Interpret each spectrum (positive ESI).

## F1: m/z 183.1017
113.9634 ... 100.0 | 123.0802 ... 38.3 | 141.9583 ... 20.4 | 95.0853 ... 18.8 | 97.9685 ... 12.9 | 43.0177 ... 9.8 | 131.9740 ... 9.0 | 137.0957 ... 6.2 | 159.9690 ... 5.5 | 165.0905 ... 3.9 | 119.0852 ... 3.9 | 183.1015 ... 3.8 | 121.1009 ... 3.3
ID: Ion C10H15O3+, likely [M+H]+ of C10H14O3; structure open. Much of the strong signal is not assigned to this ion. The spectrum may be mixed. Eluted at 622 s. Collision energy 20.

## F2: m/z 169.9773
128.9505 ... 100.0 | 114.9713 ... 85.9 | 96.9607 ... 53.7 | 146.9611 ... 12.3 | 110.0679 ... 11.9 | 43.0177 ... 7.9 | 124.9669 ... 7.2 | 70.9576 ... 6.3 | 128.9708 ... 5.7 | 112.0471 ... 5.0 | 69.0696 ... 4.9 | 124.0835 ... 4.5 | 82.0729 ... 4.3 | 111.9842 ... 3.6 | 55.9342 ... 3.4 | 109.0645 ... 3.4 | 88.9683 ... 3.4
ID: Likely inorganic or metal-containing ion. Eluted at 623 s. Collision energy 20.

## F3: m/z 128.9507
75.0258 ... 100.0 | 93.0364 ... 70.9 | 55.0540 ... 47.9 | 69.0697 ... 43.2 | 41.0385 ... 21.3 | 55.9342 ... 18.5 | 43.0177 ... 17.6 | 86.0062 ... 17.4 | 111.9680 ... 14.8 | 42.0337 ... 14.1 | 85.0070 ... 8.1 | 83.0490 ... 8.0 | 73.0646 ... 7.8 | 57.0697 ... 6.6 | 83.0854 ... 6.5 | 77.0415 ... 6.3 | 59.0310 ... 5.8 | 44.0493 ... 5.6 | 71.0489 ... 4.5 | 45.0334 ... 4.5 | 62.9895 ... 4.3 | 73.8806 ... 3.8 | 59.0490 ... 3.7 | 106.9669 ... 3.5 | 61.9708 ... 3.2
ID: No annotation. Eluted at 626 s. Collision energy 35.

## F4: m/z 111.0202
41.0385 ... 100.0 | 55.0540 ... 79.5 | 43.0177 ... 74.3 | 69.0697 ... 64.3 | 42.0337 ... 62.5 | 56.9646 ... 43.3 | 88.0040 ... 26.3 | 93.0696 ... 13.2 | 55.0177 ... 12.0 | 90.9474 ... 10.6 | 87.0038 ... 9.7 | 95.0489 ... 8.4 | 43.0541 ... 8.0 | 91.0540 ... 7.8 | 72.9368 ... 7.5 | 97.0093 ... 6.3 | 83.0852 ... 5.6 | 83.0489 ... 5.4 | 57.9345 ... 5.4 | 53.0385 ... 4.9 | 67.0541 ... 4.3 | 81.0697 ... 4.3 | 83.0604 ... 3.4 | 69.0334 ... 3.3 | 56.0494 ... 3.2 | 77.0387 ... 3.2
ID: Low-mass fragments fit 55.0177 C3H3O+, 43.0541 C3H7+, 43.0177 C2H3O+. The spectrum may be mixed. Eluted at 626 s. Collision energy 35.

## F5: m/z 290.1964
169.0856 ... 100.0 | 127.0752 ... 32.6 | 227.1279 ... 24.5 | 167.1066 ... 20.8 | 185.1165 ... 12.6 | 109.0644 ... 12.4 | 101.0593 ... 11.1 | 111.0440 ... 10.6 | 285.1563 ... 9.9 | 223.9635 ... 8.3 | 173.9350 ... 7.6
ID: Ion formula probably C14H28NO5+. Much of the strong signal is not assigned to this ion. Eluted at 627 s. Collision energy 20.

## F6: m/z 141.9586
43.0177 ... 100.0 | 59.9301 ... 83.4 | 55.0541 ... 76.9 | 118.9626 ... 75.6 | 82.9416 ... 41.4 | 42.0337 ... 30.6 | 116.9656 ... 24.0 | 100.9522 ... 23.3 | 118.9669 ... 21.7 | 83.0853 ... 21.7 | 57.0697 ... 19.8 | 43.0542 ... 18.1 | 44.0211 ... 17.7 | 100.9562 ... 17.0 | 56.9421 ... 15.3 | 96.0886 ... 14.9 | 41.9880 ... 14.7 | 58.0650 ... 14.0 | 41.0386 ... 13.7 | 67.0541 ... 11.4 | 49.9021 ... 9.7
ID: Likely inorganic or metal-containing ion. Eluted at 630 s. Collision energy 35.

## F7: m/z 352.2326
97.0645 ... 100.0 [C6H9O+] | 131.0702 ... 68.8 [C6H11O3+] | 123.0801 ... 66.2 [C8H11O+] | 113.0595 ... 55.5 [C6H9O2+] | 212.2509 ... 45.8 | 121.1008 ... 44.9 [C9H13+] | 76.9699 ... 42.6 | 95.0853 ... 41.7 [C7H11+] | 65.0457 ... 41.5 | 55.0540 ... 41.0 [C4H7+] | 82.0413 ... 39.7 | 272.1066 ... 39.2 | 205.7728 ... 38.6
ID: Ion C16H34NO7+, likely [M+NH4]+ of C16H30O7; structure open. This scan alone may not settle the call. Eluted at 633 s. Collision energy 35.

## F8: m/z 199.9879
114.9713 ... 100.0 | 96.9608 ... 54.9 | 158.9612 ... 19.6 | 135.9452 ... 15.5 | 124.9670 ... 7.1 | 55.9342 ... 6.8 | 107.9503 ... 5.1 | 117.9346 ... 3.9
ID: Likely inorganic or metal-containing ion. Eluted at 638 s. Collision energy 20.

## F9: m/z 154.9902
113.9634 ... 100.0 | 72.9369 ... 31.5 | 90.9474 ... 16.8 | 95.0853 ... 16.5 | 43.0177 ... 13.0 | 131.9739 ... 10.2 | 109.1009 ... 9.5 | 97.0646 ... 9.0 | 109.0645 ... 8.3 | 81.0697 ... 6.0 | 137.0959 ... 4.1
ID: Low-mass fragments fit 43.0177 C2H3O+. Eluted at 641 s. Collision energy 20.

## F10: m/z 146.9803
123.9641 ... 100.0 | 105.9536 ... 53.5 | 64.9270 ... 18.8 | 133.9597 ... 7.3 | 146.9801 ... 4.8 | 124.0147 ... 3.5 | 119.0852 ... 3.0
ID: Likely inorganic or metal-containing ion. Eluted at 643 s. Collision energy 20.

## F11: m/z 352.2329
97.0646 ... 100.0 [C6H9O+] | 101.0595 ... 85.0 [C5H9O2+] | 113.0595 ... 56.1 [C6H9O2+] | 99.0439 ... 50.2 [C5H7O2+] | 131.0700 ... 44.2 [C6H11O3+] | 123.0802 ... 26.6 [C8H11O+] | 111.0799 ... 26.5 [C7H11O+] | 352.2319 ... 25.0 [C16H34NO7+ (precursor)] | 71.0491 ... 24.5 [C4H7O+] | 274.1566 ... 19.4 | 116.8507 ... 18.8 | 173.1774 ... 18.5 | 189.8214 ... 18.5 | 109.0718 ... 18.5 | 141.0916 ... 17.9 [C8H13O2+] | 99.9464 ... 17.5
ID: Ion C16H34NO7+, likely [M+NH4]+ of C16H30O7; structure open. Eluted at 645 s. Collision energy 20.

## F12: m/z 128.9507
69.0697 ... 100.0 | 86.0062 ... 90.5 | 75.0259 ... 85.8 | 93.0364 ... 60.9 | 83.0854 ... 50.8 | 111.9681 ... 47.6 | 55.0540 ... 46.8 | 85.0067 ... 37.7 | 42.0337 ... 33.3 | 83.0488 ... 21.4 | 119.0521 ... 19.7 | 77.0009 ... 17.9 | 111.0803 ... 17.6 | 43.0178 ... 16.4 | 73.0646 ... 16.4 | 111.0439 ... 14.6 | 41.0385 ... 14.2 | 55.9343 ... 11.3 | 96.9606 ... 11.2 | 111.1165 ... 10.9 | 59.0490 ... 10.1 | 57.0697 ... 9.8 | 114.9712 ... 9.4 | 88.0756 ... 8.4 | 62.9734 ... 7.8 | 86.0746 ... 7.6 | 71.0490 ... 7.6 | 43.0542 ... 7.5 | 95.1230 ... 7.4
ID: No confident match or formula. Eluted at 646 s. Collision energy 20.

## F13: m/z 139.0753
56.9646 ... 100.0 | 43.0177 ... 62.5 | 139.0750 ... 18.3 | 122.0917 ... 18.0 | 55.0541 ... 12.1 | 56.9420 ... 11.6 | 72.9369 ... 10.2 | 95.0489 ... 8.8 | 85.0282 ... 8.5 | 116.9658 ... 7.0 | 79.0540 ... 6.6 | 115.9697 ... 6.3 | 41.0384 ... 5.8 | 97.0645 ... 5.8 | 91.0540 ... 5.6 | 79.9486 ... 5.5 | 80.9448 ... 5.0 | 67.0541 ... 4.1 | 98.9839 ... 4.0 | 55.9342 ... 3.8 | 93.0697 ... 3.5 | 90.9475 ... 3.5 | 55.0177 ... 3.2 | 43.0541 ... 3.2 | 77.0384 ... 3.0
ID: Ion formula probably C8H11O2+. The call may need more than this one scan. Much of the strong signal is not assigned to this ion. Eluted at 649 s. Collision energy 45.

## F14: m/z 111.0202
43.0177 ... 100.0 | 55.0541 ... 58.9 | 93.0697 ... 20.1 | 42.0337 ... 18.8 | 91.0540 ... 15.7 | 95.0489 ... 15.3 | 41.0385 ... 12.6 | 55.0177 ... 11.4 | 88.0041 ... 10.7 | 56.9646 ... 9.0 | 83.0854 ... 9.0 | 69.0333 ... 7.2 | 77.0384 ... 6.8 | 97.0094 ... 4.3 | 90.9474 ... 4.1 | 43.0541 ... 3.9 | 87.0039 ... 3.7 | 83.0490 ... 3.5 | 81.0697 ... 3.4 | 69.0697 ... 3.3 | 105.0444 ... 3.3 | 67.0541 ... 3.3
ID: Low-mass fragments fit 55.0177 C3H3O+, 43.0177 C2H3O+. The spectrum may be mixed. Eluted at 651 s. Collision energy 35.

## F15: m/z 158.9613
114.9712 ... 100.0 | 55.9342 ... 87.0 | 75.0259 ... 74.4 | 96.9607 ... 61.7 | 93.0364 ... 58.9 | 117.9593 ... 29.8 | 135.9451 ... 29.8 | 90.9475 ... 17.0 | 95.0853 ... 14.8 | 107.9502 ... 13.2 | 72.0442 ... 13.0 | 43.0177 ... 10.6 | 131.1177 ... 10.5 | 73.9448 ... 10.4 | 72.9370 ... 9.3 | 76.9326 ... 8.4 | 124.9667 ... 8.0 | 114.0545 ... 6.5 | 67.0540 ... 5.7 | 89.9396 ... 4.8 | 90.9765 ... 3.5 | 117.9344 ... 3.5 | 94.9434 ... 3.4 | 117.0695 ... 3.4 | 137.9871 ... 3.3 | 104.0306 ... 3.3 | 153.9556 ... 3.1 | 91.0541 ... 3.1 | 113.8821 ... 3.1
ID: Likely inorganic or metal-containing ion. Eluted at 652 s. Collision energy 20.

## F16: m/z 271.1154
253.1614 ... 100.0 | 161.1324 ... 67.4 | 271.1148 ... 55.7 [C11H20NaO6+ (precursor)] | 75.0258 ... 52.4 | 111.0802 ... 48.2 [C7H11O+] | 197.0783 ... 48.1 [C8H14NaO4+] | 119.0854 ... 47.9 [C9H11+] | 133.1011 ... 41.6 [C10H13+] | 93.0696 ... 39.5 [C7H9+] | 93.0366 ... 38.5 | 81.0697 ... 38.0 [C6H9+] | 46.0651 ... 33.5 | 97.0646 ... 29.8 [C6H9O+] | 145.0678 ... 29.1 | 121.1008 ... 28.2 [C9H13+] | 95.0853 ... 27.3 [C7H11+] | 101.0594 ... 26.8 [C5H9O2+] | 105.0697 ... 26.7 [C8H9+] | 85.0648 ... 26.0 [C5H9O+] | 125.0958 ... 25.8 [C8H13O+] | 159.0831 ... 25.8 | 107.0856 ... 24.6 [C8H11+] | 95.0491 ... 24.0 [C6H7O+] | 99.0439 ... 23.9 [C5H7O2+] | 113.0591 ... 22.9 [C6H9O2+] | 123.0413 ... 22.3 [C5H8NaO2+] | 123.0802 ... 21.3 [C8H11O+] | 171.0833 ... 20.9 | 118.9222 ... 20.6 | 267.1120 ... 19.7 | 235.1507 ... 18.9 | 67.0542 ... 18.0 [C5H7+] | 75.1015 ... 16.6 | 49.9747 ... 15.4
ID: Ion formula probably C11H20NaO6+. The call may need more than this one scan. The spectrum may be mixed. Eluted at 653 s. Collision energy 20.

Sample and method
Organism: Homo sapiens
Instrument: Thermo Orbitrap Fusion Lumos Tribrid
Method: reversed-phase positive mode
Treatment: rapamycin (mTOR inhibitor)
Health: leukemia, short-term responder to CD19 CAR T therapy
Material: CAR-T cells
Run details: outcome: Short term responders
Project: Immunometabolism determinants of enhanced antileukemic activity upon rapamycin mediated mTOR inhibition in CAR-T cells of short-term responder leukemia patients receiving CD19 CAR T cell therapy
